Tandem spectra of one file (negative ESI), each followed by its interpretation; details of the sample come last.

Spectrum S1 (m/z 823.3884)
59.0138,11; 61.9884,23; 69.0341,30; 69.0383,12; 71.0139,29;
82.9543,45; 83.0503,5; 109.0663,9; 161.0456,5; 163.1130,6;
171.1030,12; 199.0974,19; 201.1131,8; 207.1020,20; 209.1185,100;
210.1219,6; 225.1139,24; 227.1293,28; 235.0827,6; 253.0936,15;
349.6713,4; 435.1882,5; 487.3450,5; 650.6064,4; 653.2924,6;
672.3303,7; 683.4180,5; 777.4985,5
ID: Fragments with one fitting formula: 171.1030 C9H15O3-, 163.1130 C11H15O-, 109.0663 C7H9O-, 71.0139 C3H3O2-, 59.0138 C2H3O2-. CE 27.5.

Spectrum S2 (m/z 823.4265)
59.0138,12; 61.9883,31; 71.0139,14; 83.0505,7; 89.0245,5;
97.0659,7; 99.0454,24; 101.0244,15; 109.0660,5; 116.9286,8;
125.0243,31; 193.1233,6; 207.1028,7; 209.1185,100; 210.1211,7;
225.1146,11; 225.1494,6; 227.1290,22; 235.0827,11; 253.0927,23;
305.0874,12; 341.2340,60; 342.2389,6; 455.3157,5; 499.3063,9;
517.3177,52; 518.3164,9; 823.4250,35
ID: Fragments with one fitting formula: 125.0243 C6H5O3-, 109.0660 C7H9O-, 101.0244 C4H5O3-, 99.0454 C5H7O2-, 97.0659 C6H9O-, 89.0245 C3H5O3-, 83.0505 C5H7O-, 71.0139 C3H3O2-, 59.0138 C2H3O2-. CE 27.5.

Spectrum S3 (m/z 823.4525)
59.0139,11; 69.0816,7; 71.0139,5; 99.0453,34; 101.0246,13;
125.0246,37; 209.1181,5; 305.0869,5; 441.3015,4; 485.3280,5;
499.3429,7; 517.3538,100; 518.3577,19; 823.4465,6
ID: Fragments with one fitting formula: 125.0246 C6H5O3-, 101.0246 C4H5O3-, 99.0453 C5H7O2-, 71.0139 C3H3O2-, 59.0139 C2H3O2-. CE 27.5.

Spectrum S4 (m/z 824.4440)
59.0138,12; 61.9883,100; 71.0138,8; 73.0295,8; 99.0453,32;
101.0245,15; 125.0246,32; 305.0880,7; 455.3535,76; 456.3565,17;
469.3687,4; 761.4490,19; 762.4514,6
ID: Fragments with one fitting formula: 125.0246 C6H5O3-, 101.0245 C4H5O3-, 99.0453 C5H7O2-, 73.0295 C3H5O2-, 71.0138 C3H3O2-, 59.0138 C2H3O2-. CE 27.5.

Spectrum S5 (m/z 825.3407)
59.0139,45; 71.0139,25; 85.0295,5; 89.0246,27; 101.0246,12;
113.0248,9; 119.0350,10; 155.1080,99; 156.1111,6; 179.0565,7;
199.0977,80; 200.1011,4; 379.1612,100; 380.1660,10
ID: Fragments with one fitting formula: 155.1080 C9H15O2-, 119.0350 C4H7O4-, 113.0248 C5H5O3-, 101.0246 C4H5O3-, 89.0246 C3H5O3-, 85.0295 C4H5O2-, 71.0139 C3H3O2-, 59.0139 C2H3O2-. Often a marker: 89.0246 (lactate); isomers are possible. CE 27.5.

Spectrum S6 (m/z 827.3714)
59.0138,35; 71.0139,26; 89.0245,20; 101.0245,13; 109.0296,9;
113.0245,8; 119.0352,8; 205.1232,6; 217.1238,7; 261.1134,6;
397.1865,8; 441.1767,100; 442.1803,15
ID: Tentative composition C40H59O18-. Class: Steroids and steroid derivatives. (p = 0.84). CE 27.5.
Peak assignments: 59.0138 C2H3O2-; 71.0139 C3H3O2-; 89.0245 C3H5O3-; 101.0245 C4H5O3-; 109.0296 C6H5O2-; 113.0245 C5H5O3-; 119.0352 C4H7O4-; 205.1232 C13H17O2-; 217.1238 C14H17O2-; 261.1134 C15H17O4-; 397.1865 C20H29O8-; 441.1767 C21H29O10-

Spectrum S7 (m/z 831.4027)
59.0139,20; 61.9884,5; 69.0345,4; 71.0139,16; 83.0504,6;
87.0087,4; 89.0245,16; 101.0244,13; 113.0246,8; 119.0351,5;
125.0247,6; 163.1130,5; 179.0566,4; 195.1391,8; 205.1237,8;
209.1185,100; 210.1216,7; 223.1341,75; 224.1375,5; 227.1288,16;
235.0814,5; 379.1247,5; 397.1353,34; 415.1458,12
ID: Fragments with one fitting formula: 125.0247 C6H5O3-, 119.0351 C4H7O4-, 113.0246 C5H5O3-, 101.0244 C4H5O3-, 89.0245 C3H5O3-, 83.0504 C5H7O-, 71.0139 C3H3O2-, 59.0139 C2H3O2-. Often a marker: 89.0245 (lactate); isomers are possible. CE 27.5.

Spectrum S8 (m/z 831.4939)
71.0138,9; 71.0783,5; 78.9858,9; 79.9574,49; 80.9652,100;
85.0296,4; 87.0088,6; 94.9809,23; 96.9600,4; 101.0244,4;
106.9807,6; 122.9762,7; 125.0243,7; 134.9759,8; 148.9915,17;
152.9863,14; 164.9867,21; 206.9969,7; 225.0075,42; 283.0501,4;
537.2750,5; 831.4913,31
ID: Fragments with one fitting formula: 125.0243 C6H5O3-, 87.0088 C3H3O3-, 71.0138 C3H3O2-. CE 27.5.

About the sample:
Species named by the depositors: Schisandra chinensis
Mass spectrometer: Q Exactive
Title: Reference metabolome of Schisandra chinensis, several tissues, redundant spectra removed
